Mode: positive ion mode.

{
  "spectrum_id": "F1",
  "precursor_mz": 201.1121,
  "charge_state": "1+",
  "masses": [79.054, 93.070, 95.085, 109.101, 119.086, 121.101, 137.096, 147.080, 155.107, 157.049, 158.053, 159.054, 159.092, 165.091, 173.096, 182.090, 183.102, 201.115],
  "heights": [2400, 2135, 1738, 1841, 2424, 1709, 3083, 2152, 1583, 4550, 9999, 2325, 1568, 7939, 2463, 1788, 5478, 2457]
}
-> Likely formula C10H16O4 ([M+H]+, ion C10H17O4+). tR 172 s.
Peak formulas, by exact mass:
  79.054 C6H7+
  93.070 C7H9+
  95.085 C7H11+
  109.101 C8H13+
  119.086 C9H11+
  137.096 C9H13O+
  147.080 C10H11O+
  155.107 C9H15O2+
  157.049 C7H9O4+
  165.091 C10H13O2+
  183.102 C10H15O3+

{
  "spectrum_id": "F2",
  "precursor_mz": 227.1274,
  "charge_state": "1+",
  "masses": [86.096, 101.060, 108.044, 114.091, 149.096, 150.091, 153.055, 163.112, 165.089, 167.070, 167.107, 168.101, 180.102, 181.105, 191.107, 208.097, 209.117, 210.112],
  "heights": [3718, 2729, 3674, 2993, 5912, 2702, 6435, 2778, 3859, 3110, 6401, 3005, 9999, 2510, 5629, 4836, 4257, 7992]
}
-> Losses from the precursor: H2O to 209.117, 2 H2O to 191.107, C2H4O2 to 167.107, CH2O2 + H2O to 163.112. Small ions: 167.107 C10H15O2+, 163.112 C11H15O+, 153.055 C8H9O3+, 150.091 C9H12NO+, 149.096 C10H13O+, 101.060 C5H9O2+, 86.096 C5H12N+. No formula scored well. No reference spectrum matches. tR 172 s.

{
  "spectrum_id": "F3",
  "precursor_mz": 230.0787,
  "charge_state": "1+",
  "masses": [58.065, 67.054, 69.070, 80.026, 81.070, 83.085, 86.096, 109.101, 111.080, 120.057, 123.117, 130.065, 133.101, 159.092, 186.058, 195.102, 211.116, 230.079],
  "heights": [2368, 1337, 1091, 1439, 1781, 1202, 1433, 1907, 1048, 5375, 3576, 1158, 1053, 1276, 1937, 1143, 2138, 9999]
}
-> Ion formula probably C11H13NNaO3+. This ion alone may not settle the call. tR 172 s.
Peak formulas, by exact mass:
  58.065 C3H8N+
  67.054 C5H7+
  69.070 C5H9+
  80.026 C5H4O+•
  81.070 C6H9+
  83.085 C6H11+
  109.101 C8H13+
  111.080 C7H11O+
  120.057 C8H8O+•
  130.065 C9H8N+
  133.101 C10H13+
  230.079 precursor

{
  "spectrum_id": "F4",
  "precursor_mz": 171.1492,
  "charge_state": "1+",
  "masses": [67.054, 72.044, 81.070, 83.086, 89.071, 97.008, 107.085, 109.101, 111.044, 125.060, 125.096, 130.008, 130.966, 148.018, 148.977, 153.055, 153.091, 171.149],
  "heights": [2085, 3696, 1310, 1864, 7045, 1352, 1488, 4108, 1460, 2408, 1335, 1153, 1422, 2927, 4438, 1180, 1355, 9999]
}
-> Ion formula probably C9H19N2O+. tR 172 s.
Peak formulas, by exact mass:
  67.054 C5H7+
  72.044 C3H6NO+
  81.070 C6H9+
  83.086 C6H11+
  89.071 C3H9N2O+
  107.085 C8H11+
  109.101 C8H13+
  125.096 C8H13O+
  171.149 precursor

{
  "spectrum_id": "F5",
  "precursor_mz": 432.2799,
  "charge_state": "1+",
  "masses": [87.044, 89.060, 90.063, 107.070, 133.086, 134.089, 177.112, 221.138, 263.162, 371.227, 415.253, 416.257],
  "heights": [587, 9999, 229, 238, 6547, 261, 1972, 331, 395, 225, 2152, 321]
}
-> Likely Nonaethylene glycol, OCCOCCOCCOCCOCCOCCOCCOCCOCCO (C18H38O10, [M+NH4]+). Class: Organooxygen compounds. tR 173 s.
Peak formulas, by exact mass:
  87.044 C4H7O2+
  89.060 C4H9O2+ (piece *CCOCCO)
  133.086 C6H13O3+ (piece *CCOCCOCCO)
  177.112 C8H17O4+ (piece *CCOCCOCCOCCO)
  415.253 C18H39O10+
Chance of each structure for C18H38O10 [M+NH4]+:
  Nonaethylene glycol, OCCOCCOCCOCCOCCOCCOCCOCCOCCO: 0.88
  something else: 0.12

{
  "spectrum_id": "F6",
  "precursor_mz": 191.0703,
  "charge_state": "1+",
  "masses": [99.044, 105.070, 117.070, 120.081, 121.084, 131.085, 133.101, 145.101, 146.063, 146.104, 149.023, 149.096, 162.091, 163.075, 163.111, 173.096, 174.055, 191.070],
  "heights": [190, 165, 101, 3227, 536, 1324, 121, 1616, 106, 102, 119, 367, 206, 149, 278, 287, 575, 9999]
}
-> Small ions: 131.085 C10H11+, 105.070 C8H9+, 99.044 C5H7O2+. No formula scored well. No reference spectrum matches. tR 173 s.

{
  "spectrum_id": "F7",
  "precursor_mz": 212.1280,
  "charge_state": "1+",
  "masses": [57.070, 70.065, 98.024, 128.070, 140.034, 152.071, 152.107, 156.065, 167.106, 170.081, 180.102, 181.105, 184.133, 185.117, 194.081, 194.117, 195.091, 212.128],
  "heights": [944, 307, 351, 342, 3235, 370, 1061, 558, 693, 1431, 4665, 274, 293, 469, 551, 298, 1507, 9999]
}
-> Likely formula C11H17NO3 ([M+H]+, ion C11H18NO3+). tR 174 s.
Peak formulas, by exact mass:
  57.070 C4H9+
  70.065 C4H8N+
  98.024 C4H4NO2+
  128.070 C6H10NO2+
  140.034 C6H6NO3+
  152.071 C8H10NO2+
  152.107 C9H14NO+
  156.065 C7H10NO3+
  167.106 C10H15O2+
  170.081 C8H12NO3+
  180.102 C10H14NO2+
  184.133 C10H18NO2+
  185.117 C10H17O3+
  194.117 C11H16NO2+
  212.128 precursor

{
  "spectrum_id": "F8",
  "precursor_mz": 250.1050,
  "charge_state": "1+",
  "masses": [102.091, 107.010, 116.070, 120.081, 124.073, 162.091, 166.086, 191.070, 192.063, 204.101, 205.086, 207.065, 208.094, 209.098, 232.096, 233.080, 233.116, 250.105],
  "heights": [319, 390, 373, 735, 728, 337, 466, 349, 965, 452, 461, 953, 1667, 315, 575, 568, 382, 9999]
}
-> Likely formula C11H17NO4 ([M+Na]+, ion C11H17NNaO4+). tR 174 s.
Peak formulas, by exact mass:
  102.091 C5H12NO+
  107.010 C4H4NaO2+
  116.070 C5H10NO2+
  120.081 C8H10N+
  124.073 C5H11NNaO+
  162.091 C10H12NO+
  166.086 C9H12NO2+
  191.070 C11H11O3+
  192.063 C8H11NNaO3+
  208.094 C9H15NNaO3+
  250.105 precursor

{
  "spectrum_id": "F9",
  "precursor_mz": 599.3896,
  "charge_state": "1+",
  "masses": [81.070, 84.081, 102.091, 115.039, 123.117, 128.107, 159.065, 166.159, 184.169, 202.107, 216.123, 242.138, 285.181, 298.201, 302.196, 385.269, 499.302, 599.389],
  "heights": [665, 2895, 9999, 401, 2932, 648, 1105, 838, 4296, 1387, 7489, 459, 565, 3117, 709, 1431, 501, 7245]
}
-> Tentative formulas, best first: C31H55N2O9+ 0.67. If C31H55N2O9+: fragments: 499.302 C25H43N2O8+, 385.269 C20H37N2O5+, 302.196 C15H28NO5+, 298.201 C16H28NO4+, 285.181 C14H25N2O4+, 242.138 C12H20NO4+, 216.123 C10H18NO4+, 202.107 C9H16NO4+, 184.169 C11H22NO+, 166.159 C11H20N+, 159.065 C7H11O4+, 128.107 C7H14NO+, 123.117 C9H15+, 115.039 C5H7O3+, 102.091 C5H12NO+, 84.081 C5H10N+, 81.070 C6H9+. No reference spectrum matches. tR 174 s.

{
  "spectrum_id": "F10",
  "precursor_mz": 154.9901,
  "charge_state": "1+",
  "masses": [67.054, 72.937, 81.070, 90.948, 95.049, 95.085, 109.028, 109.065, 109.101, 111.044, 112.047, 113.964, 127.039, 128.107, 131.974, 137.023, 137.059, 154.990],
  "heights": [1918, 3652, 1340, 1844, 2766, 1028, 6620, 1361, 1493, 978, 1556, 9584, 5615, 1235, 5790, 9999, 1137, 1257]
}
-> Likely iron adduct ion: FeC4H7N2O+. tR 175 s.

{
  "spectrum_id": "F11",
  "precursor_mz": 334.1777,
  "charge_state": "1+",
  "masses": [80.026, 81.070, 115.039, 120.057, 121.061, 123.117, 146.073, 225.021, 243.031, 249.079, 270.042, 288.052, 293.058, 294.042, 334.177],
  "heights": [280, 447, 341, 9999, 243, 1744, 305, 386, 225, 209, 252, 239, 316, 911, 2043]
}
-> Likely formula C16H28ClNO4 ([M+H]+, ion C16H29ClNO4+). tR 175 s.
Peak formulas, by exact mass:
  81.070 C6H9+
  120.057 C5H11ClN+
  123.117 C9H15+
  334.177 precursor
Chance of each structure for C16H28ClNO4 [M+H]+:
  CC1(C)CC(OC(=O)CCCC(=O)O)CC(C)(C)N1CCCl (in silico): 0.14
  something else: 0.86

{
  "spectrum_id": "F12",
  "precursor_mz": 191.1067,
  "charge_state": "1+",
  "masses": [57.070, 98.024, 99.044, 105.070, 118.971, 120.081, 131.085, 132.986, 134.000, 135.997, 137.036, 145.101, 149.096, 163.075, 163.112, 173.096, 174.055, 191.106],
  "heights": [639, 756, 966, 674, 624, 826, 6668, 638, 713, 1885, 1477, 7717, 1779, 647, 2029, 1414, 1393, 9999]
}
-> Losses from the precursor: CO to 163.112, C2H2O to 149.096, CH2O2 to 145.101, C2H4O2 to 131.085. Tentative formulas, best first: C12H15O2+ 0.89. If C12H15O2+: peaks explained: 173.096 C12H13O+, 163.112 C11H15O+, 163.075 C10H11O2+, 149.096 C10H13O+, 145.101 C11H13+, 131.085 C10H11+, 105.070 C8H9+, 99.044 C5H7O2+, 57.070 C4H9+. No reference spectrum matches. tR 176 s.

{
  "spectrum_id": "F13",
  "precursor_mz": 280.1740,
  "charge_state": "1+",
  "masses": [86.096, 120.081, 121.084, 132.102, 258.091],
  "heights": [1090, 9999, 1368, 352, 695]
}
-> Ion formula probably C15H23N2O3+. What was isolated is the M+1 isotope of that ion. tR 176 s.

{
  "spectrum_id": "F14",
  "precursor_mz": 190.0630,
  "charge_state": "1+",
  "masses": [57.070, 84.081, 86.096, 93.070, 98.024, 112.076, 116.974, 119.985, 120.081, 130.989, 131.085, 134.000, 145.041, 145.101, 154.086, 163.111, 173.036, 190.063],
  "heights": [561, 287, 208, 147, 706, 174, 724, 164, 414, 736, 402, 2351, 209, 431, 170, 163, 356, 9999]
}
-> Likely formula C8H12ClNO2 ([M+H]+, ion C8H13ClNO2+). tR 178 s.
Peak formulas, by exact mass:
  57.070 C4H9+
  84.081 C5H10N+
  86.096 C5H12N+
  93.070 C7H9+
  98.024 C4H4NO2+
  112.076 C6H10NO+
  116.974 C4H2ClO2+
  119.985 C3H3ClNO2+
  120.081 C8H10N+
  130.989 C5H4ClO2+
  134.000 C4H5ClNO2+
  145.041 C7H10ClO+
  154.086 C8H12NO2+
  173.036 C8H10ClO2+
  190.063 precursor

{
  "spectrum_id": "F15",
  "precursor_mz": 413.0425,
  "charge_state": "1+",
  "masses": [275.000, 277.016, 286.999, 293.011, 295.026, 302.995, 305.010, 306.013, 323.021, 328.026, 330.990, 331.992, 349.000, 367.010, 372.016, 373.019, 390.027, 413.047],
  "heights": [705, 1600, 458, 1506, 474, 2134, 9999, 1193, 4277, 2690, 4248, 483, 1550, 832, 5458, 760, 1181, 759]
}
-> Likely iron adduct ion: FeC18H17N2O6+. tR 178 s.

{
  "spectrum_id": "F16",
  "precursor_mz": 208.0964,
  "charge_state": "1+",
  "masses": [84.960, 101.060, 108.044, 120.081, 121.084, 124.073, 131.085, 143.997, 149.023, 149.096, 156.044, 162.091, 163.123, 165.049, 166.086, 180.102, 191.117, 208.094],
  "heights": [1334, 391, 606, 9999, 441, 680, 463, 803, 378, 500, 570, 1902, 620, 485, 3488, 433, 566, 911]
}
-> Likely N-acetylphenylalanine, CC(=O)NC(Cc1ccccc1)C(=O)O (C11H13NO3, [M+H]+). tR 181 s.
Peak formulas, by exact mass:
  108.044 C6H6NO+
  120.081 C8H10N+ phenylalanine immonium
  131.085 C10H11+
  149.096 C10H13O+
  156.044 C10H6NO+
  162.091 C10H12NO+
  166.086 C9H12NO2+
  180.102 C10H14NO2+
  208.094 precursor
Chance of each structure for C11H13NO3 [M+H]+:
  N-acetylphenylalanine, CC(=O)NC(Cc1ccccc1)C(=O)O: 0.88
  something else: 0.12

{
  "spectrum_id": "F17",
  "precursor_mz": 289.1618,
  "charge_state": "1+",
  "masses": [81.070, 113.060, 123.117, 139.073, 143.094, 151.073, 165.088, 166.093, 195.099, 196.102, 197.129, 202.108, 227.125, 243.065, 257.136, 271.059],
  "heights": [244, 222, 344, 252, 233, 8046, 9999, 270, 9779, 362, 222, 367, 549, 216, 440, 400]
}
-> Ion formula C10H21N6O4+; adduct and structure open. Class: Organooxygen compounds. tR 183 s.
Peak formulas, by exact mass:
  195.099 C7H11N6O+
  227.125 C8H15N6O2+
  257.136 C9H17N6O3+

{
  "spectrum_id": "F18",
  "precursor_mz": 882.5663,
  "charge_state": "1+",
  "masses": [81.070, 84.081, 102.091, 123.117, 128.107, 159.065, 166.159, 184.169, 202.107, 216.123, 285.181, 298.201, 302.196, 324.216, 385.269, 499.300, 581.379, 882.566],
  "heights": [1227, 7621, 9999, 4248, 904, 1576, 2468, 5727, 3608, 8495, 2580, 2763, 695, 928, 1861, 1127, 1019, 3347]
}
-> Small ions: 166.159 C11H20N+, 159.065 C7H11O4+, 128.107 C7H14NO+, 123.117 C9H15+, 102.091 C5H12NO+, 84.081 C5H10N+, 81.070 C6H9+. No formula scored well. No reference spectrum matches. tR 186 s.

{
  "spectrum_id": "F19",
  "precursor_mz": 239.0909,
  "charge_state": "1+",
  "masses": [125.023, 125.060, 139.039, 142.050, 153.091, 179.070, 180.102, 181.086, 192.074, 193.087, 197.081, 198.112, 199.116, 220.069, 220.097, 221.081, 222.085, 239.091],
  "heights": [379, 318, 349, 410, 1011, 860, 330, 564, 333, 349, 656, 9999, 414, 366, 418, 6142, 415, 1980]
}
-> Likely formula C12H14O5 ([M+H]+, ion C12H15O5+). Much of the strong signal is not assigned to this ion. tR 187 s.

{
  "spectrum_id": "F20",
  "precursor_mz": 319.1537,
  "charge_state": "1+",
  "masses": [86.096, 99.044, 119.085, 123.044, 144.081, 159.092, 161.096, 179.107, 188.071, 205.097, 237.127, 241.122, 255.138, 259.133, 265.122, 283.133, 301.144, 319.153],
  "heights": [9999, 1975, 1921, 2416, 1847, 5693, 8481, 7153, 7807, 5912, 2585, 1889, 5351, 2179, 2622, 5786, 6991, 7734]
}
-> Losses from the precursor: H2O to 301.144, 2 H2O to 283.133, 3 H2O to 265.122, CH2O2 + H2O to 255.138. Small ions: 159.092 C10H11N2+, 144.081 C10H10N+, 123.044 C7H7O2+, 119.085 C9H11+, 99.044 C5H7O2+, 86.096 C5H12N+. No formula scored well. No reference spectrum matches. tR 187 s.

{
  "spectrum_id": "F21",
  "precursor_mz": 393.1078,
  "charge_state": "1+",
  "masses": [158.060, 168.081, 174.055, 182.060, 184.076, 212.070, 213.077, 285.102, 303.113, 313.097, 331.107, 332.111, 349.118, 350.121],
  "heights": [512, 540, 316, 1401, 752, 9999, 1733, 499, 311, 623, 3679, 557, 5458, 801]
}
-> Ion formula probably C21H17N2O6+. tR 188 s.
Peak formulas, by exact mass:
  158.060 C10H8NO+
  168.081 C12H10N+
  182.060 C12H8NO+
  184.076 C12H10NO+
  212.070 C13H10NO2+
  285.102 C19H13N2O+
  313.097 C20H13N2O2+
  331.107 C20H15N2O3+
  349.118 C20H17N2O4+

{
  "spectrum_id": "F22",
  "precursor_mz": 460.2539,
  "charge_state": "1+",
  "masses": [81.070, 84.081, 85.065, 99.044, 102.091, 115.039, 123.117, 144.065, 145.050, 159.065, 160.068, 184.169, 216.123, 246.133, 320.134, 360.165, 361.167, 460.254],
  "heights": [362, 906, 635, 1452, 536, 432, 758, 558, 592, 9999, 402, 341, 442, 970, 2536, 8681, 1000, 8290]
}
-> Likely formula C22H37NO9 ([M+H]+, ion C22H38NO9+). tR 189 s.
Peak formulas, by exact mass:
  84.081 C5H10N+
  85.065 C5H9O+
  99.044 C5H7O2+
  102.091 C5H12NO+
  115.039 C5H7O3+
  123.117 C9H15+
  144.065 C6H10NO3+
  145.050 C6H9O4+
  159.065 C7H11O4+
  216.123 C10H18NO4+
  246.133 C11H20NO5+
  320.134 C13H22NO8+
  360.165 C16H26NO8+
  460.254 precursor
Chance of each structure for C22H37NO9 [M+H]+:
  COC(=O)CCC(=O)OCCOC(=O)CCC(=O)OCCN1C(C)(C)CC(O)CC1(C)C (in silico): 0.18
  something else: 0.82

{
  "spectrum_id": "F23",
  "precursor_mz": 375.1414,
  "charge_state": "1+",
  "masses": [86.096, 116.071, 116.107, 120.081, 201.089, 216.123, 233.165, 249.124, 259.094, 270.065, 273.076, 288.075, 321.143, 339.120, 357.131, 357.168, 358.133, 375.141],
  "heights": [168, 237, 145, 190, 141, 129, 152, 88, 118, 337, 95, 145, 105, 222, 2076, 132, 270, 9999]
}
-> Likely formula C18H24O7 ([M+Na]+, ion C18H24NaO7+). This ion alone may not settle the call. tR 189 s.
Peak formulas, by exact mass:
  201.089 C11H14NaO2+
  249.124 C16H18NaO+
  259.094 C13H16NaO4+
  273.076 C15H13O5+
  357.131 C18H22NaO6+
  375.141 precursor

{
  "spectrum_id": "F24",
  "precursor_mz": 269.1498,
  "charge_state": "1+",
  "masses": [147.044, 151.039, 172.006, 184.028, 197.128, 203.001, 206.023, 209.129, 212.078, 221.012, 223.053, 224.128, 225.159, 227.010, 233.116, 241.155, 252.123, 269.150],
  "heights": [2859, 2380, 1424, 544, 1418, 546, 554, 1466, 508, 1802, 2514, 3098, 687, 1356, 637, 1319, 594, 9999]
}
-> Likely formula C13H20N2O4 ([M+H]+, ion C13H21N2O4+). This scan alone may not settle the call. tR 189 s.
Peak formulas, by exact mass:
  147.044 C9H7O2+
  151.039 C8H7O3+
  197.128 C10H17N2O2+
  209.129 C11H17N2O2+
  212.078 C9H12N2O4+•
  224.128 C12H18NO3+
  225.159 C12H21N2O2+
  241.155 C12H21N2O3+
  252.123 C13H18NO4+
  269.150 precursor

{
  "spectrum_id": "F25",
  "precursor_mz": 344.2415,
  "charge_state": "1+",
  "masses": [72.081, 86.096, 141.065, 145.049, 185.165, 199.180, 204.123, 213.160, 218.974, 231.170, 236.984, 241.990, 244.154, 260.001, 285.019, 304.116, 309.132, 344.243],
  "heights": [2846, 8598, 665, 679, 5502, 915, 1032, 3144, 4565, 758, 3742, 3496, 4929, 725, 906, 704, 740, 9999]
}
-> Ion formula probably C18H34NO5+. This scan alone may not settle the call. tR 190 s.

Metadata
Organism or sample type: Alternaria
Instrument: Q Exactive
Study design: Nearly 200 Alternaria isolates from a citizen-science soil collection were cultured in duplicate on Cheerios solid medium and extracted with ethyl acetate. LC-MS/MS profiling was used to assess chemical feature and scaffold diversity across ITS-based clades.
Material: fungal culture extract
Method: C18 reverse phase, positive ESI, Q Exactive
Time: 3 weeks
Extract: ethyl acetate
Study: Chemical and Genetic Fungal Diversity
Keywords: LCMS, ALTERNARIA
Accession: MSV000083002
